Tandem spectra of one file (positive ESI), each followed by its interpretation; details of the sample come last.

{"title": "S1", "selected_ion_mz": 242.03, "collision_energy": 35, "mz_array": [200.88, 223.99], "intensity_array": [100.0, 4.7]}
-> Reads as inorganic or metal-containing ion. Retention time: 9.0 min.

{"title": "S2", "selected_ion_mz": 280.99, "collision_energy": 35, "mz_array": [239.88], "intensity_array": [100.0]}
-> Reads as inorganic or metal-containing ion. Retention time: 9.2 min.

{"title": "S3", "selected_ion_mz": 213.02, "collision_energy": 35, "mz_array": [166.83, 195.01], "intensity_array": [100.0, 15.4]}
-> Reads as inorganic or metal-containing ion. Retention time: 9.1 min.

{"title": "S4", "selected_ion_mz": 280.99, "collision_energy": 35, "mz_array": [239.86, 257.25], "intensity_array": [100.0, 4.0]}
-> Reads as inorganic or metal-containing ion. Retention time: 9.1 min.

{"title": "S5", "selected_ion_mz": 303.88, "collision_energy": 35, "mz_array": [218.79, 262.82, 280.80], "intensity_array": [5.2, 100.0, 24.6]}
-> Reads as inorganic or metal-containing ion. Retention time: 9.0 min.

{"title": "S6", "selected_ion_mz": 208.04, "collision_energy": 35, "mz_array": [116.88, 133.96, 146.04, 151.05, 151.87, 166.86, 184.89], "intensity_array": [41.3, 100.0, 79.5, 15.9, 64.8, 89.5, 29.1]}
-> Reads as inorganic or metal-containing ion. Retention time: 9.1 min.

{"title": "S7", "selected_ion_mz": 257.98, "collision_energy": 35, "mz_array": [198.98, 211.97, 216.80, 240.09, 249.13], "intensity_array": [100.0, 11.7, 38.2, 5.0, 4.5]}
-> Reads as inorganic or metal-containing ion. A better scan would help confirm this. Retention time: 9.2 min.

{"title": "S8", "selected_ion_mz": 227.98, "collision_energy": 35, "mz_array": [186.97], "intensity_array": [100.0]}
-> Reads as inorganic or metal-containing ion. Retention time: 9.0 min.

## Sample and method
Listed for the study as a whole: food metagenome, blank sample
Instrument: LTQ-FT (Thermo Fisher Scientific)
This injection: organism: food metagenome; food: Yogurt
Data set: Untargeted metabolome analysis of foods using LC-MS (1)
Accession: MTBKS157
